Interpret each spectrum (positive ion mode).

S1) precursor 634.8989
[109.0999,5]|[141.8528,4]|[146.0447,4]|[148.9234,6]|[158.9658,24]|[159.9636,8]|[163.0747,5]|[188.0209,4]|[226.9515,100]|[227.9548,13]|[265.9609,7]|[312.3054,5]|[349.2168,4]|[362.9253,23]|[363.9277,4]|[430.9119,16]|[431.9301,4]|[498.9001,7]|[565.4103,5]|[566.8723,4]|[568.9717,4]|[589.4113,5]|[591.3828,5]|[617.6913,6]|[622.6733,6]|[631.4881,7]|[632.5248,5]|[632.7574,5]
Reads as inorganic or metal-containing ion. (p = 0.65). Elutes at 9.5 min.

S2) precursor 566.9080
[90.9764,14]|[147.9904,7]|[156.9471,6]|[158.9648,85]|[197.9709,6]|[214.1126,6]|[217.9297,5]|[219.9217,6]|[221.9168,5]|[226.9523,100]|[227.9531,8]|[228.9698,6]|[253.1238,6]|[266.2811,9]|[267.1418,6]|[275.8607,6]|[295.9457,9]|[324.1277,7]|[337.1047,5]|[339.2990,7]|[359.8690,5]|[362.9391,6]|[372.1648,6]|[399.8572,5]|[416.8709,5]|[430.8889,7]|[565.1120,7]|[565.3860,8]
Reads as inorganic or metal-containing ion. (p = 0.65). Elutes at 9.6 min.

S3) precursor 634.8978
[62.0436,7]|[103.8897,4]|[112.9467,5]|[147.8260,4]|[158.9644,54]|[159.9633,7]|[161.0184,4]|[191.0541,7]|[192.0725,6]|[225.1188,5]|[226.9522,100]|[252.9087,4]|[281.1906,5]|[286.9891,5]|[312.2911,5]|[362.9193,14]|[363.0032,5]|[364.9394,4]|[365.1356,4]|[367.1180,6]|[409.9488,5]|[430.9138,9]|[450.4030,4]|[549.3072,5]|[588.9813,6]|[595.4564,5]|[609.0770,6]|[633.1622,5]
Reads as inorganic or metal-containing ion. This scan alone may not settle the call. (p = 0.74). Elutes at 9.6 min.

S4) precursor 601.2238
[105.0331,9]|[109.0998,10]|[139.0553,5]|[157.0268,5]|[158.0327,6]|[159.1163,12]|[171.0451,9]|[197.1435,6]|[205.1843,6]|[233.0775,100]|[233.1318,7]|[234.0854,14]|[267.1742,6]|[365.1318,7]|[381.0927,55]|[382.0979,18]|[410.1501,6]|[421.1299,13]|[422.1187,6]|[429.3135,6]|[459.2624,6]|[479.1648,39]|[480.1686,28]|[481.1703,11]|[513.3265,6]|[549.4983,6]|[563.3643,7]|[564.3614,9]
Tentative composition C29H38NaO12+. Elutes at 6.2 min.

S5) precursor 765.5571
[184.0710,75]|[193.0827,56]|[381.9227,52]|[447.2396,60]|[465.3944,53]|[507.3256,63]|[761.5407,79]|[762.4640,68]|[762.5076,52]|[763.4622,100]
Tentative composition C43H78N2O7P+. Elutes at 6.7 min.

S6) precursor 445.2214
[105.0709,21]|[111.0443,20] (C6H7O2+)|[119.0846,27] (C9H11+)|[131.0856,15] (C10H11+)|[133.0645,23] (C9H9O+)|[143.0829,12]|[145.1014,26] (C11H13+)|[147.0799,20] (C10H11O+)|[148.0850,13]|[158.0726,33] (C11H10O+•)|[159.0795,25] (C11H11O+)|[159.1177,18] (C12H15+)|[161.0965,15] (C11H13O+)|[171.1163,20] (C13H15+)|[172.0880,19] (C12H12O+•)|[175.0746,43] (C11H11O2+)|[183.1157,14]|[187.1105,19]|[189.0940,17]|[193.0858,35] (C11H13O3+)|[199.1125,19] (C14H15O+)|[211.1111,14] (C15H15O+)|[217.1243,15]|[229.1200,16]|[247.1319,27]|[265.1430,100] (C15H21O4+)|[266.1458,33]|[283.1618,15]
Tentative composition C25H33O7+. (p = 0.59). Elutes at 2.9 min.

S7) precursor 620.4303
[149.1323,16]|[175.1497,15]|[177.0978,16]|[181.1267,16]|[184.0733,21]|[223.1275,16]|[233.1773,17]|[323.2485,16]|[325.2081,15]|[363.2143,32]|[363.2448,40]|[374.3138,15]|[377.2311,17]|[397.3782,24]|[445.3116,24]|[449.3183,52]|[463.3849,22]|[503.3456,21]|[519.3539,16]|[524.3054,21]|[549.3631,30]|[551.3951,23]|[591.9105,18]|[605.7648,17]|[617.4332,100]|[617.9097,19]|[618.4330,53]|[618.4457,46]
Tentative composition C32H63NO8P+. Elutes at 7.7 min.

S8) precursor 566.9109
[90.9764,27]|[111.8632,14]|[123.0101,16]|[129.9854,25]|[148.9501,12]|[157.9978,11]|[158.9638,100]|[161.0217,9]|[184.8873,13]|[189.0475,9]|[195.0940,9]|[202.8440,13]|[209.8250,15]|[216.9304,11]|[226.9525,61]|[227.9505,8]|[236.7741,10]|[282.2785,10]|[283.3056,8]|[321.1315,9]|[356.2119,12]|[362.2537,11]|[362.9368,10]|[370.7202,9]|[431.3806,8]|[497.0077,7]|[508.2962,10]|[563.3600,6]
Reads as inorganic or metal-containing ion. (p = 0.65). Elutes at 9.5 min.

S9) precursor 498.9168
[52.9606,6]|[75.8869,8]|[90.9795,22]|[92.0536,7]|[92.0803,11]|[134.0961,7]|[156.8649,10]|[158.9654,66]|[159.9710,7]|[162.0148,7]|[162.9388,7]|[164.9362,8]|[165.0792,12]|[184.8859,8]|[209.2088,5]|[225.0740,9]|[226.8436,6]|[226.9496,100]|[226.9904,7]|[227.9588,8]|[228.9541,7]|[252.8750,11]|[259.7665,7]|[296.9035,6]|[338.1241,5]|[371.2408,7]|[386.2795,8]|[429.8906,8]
Reads as inorganic or metal-containing ion. (p = 0.65). Elutes at 9.6 min.

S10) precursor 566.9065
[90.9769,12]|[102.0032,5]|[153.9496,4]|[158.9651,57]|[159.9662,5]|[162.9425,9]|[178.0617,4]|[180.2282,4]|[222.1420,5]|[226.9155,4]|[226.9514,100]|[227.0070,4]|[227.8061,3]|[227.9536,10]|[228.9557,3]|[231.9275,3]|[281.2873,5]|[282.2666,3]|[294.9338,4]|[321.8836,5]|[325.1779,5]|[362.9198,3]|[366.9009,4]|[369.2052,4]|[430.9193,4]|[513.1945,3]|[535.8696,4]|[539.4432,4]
Reads as inorganic or metal-containing ion. (p = 0.80). Elutes at 9.6 min.

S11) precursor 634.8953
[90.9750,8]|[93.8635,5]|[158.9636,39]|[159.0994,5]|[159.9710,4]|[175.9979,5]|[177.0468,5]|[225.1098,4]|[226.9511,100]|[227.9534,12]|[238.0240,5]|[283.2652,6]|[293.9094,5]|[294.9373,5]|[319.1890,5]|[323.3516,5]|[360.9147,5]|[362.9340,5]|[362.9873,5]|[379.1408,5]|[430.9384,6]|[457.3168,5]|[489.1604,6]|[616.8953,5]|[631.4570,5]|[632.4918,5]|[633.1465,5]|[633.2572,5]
Reads as inorganic or metal-containing ion. This scan alone may not settle the call. (p = 0.73). Elutes at 9.6 min.

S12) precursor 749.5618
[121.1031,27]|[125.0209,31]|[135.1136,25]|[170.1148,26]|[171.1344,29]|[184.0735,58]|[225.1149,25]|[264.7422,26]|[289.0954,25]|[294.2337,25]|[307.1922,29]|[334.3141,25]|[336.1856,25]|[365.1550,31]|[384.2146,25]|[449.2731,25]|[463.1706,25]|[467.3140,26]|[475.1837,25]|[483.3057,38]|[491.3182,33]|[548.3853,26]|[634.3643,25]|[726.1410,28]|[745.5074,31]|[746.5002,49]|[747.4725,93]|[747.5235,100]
Tentative composition C43H78N2O6P+. Elutes at 7.4 min.

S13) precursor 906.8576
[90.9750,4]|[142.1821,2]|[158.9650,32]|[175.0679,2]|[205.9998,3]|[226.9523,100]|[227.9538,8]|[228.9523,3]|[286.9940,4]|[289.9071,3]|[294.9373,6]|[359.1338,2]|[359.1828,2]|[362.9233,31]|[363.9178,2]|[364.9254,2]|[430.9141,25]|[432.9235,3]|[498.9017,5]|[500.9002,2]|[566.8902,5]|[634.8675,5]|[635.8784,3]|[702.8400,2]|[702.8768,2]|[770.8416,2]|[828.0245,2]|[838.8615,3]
Reads as salt cluster ion (C15H19O26Na11K+). (p = 0.54). Elutes at 9.6 min.

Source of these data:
Source given for the study: LapTop
Mass spectrometer: maXis
Study design: 47 runs from 96-well plate positions, measured on a maXis instrument.
Title: LapTop v2
